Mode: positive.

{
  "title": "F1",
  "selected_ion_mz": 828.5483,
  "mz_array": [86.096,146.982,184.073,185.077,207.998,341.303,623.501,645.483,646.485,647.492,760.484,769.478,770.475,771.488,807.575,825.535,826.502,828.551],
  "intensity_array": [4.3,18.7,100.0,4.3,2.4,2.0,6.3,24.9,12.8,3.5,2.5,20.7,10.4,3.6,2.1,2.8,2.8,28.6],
  "ann": ["C5H12N+","C2H5NaO4P+","","","","","","","","","","C43H71NaO8P+ (C3H9N lost)","C42H70NNaO8P+ (C4H10 lost)","","","","","C46H80NNaO8P+ (precursor)"]
}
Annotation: Best ion formula, uncertain: C46H80NNaO8P+. Class: Glycerophospholipids. Confidence 0.89. RT = 8.8 min

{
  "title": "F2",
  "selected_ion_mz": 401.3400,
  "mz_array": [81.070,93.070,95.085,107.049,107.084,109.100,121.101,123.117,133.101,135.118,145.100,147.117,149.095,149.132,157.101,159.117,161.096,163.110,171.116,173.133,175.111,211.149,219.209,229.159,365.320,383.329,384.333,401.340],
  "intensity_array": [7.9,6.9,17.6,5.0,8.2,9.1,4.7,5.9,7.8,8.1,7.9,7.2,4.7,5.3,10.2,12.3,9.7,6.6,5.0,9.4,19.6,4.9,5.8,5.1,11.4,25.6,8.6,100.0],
  "ann": ["C6H9+","C7H9+","C7H11+","C7H7O+","","C8H13+","C9H13+","C9H15+","C10H13+","C10H15+","","C11H15+","","C11H17+","C12H13+","C12H15+","C11H13O+","","C13H15+","C13H17+","C12H15O+","C16H19+","","C16H21O+","C27H41+ (2 H2O lost)","","","C27H45O2+ (precursor)"]
}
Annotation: C27H45O2+; most likely C27H44O2 as [M+H]+. No structure assigned. Class: Steroids and steroid derivatives. Confidence 0.93. RT = 8.8 min.
Candidates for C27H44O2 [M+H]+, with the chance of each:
- 7-Oxocholesterol, CC(C)CCCC(C)C1CCC2C3C(=O)C=C4CC(O)CCC4(C)C3CCC12C 0.30
- CC(C)CCCC(C)C1CCC2C3C(C=O)=C4CC(O)CCC4(C)C3CCC12C 0.05
- alfacalcidol, C=C1C(=CC=C2CCCC3(C)C2CCC3C(C)CCCC(C)C)CC(O)CC1O 0.05
- none of these 0.60

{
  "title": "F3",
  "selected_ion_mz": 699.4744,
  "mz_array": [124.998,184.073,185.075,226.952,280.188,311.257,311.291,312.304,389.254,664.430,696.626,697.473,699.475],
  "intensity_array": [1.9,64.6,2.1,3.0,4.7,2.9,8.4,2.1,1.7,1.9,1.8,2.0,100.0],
  "ann": ["","C5H15NO4P+","","","","","","","","","","","C37H68N2O8P+ (precursor)"]
}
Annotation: Best ion formula, uncertain: C37H68N2O8P+. RT = 8.9 min

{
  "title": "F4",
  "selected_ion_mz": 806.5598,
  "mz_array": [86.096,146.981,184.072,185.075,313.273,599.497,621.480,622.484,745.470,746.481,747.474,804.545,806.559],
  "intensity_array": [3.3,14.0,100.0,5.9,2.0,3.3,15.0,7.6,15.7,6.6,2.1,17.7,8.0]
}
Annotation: Best ion formula, uncertain: C46H79NO8P+. What was isolated is the M+2 isotope of that ion. RT = 9.1 min

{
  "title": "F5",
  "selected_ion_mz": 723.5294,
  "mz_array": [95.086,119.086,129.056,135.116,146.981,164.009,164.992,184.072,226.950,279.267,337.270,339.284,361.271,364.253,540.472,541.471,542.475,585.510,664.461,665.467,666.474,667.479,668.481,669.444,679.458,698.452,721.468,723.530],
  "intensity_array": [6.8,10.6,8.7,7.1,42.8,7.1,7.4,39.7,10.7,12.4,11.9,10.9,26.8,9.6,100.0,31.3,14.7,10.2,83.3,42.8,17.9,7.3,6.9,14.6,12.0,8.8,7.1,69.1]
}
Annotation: Fragments with one fitting formula: 119.086 C9H11+, 95.086 C7H11+. RT = 9.2 min

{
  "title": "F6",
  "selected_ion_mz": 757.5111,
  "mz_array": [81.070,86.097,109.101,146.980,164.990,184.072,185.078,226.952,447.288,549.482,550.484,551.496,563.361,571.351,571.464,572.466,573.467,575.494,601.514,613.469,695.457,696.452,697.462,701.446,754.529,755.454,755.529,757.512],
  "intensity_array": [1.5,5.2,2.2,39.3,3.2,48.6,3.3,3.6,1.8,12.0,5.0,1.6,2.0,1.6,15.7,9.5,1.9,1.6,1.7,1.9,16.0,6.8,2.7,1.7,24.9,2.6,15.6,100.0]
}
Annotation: Best ion formula, uncertain: C40H74N2O9P+. This scan alone may not settle the call. RT = 9.3 min

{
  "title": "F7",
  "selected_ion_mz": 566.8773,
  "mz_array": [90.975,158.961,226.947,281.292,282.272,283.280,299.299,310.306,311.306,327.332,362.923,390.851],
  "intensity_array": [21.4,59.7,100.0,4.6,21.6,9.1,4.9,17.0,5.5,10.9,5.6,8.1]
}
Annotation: Reads as inorganic or metal-containing ion. Confidence 0.80. RT = 9.8 min

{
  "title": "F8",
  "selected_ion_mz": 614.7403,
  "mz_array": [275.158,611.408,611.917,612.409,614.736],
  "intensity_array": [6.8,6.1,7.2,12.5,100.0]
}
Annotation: Reads as inorganic or metal-containing ion. This scan alone may not settle the call. Confidence 0.78. RT = 9.8 min

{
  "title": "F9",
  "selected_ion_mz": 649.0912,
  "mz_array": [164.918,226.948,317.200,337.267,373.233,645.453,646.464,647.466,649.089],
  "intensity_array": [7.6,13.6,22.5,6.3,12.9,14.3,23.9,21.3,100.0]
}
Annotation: Reads as inorganic or metal-containing ion. This scan alone may not settle the call. Confidence 0.77. RT = 10.0 min

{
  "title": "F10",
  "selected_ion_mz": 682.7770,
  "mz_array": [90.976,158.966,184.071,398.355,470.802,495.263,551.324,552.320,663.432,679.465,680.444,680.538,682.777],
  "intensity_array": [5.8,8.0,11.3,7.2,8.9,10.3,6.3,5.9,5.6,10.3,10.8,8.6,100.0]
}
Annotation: Reads as inorganic or metal-containing ion. This scan alone may not settle the call. Confidence 0.72. RT = 10.1 min

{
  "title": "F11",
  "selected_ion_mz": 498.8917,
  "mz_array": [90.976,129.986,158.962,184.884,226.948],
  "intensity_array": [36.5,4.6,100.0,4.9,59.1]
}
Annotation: Reads as inorganic or metal-containing ion. Confidence 0.80. RT = 10.2 min

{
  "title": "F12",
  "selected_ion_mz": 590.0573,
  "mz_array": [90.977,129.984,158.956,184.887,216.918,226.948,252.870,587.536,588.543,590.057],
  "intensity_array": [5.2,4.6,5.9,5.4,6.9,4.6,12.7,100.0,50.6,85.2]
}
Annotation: Reads as inorganic or metal-containing ion. Confidence 0.80. RT = 10.2 min

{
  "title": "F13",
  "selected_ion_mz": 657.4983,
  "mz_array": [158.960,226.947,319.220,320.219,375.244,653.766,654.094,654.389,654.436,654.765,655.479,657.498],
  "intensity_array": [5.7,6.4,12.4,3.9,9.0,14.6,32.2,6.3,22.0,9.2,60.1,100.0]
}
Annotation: Best ion formula, uncertain: C39H68NaO6+. What was isolated is the M+2 isotope of that ion. RT = 10.3 min

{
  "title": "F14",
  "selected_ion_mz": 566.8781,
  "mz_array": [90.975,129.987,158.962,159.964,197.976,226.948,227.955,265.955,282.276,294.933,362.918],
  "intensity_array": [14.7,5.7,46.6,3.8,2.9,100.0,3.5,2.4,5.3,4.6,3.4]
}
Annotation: Reads as inorganic or metal-containing ion. Confidence 0.80. RT = 10.4 min

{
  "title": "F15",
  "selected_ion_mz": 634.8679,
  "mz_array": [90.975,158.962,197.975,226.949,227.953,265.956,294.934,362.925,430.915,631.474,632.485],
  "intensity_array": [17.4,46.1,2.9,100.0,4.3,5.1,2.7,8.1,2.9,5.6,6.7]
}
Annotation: Reads as inorganic or metal-containing ion. Confidence 0.80. RT = 10.6 min

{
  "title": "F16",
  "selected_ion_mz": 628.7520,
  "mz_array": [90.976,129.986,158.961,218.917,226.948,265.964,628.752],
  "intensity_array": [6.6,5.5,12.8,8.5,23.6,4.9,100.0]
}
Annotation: Reads as inorganic or metal-containing ion. Confidence 0.80. RT = 10.6 min

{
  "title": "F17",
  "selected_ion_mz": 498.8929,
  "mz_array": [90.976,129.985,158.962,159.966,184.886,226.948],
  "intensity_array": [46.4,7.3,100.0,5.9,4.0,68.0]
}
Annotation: Reads as inorganic or metal-containing ion. Confidence 0.80. RT = 10.7 min

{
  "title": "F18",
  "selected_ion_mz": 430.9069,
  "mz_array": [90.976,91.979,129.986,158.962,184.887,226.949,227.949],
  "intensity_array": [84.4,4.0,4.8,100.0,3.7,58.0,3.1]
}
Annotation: Reads as inorganic or metal-containing ion. Confidence 0.80. RT = 10.7 min

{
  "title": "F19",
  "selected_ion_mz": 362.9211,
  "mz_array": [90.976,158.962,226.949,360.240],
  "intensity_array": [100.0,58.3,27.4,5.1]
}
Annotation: Reads as inorganic or metal-containing ion. Confidence 0.80. RT = 10.7 min

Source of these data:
Organism: Mus musculus
MS platform: impact
Preparation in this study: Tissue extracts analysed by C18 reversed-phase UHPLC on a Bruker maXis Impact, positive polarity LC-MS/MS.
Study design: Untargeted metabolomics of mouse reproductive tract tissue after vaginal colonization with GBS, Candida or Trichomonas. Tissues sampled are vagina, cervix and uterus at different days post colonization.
Method: C18 RP-UHPLC positive maXis Impact
Material: uterus
Keywords: SEED Grants, Mouse, Metabolomics, Vaginal Microbiome
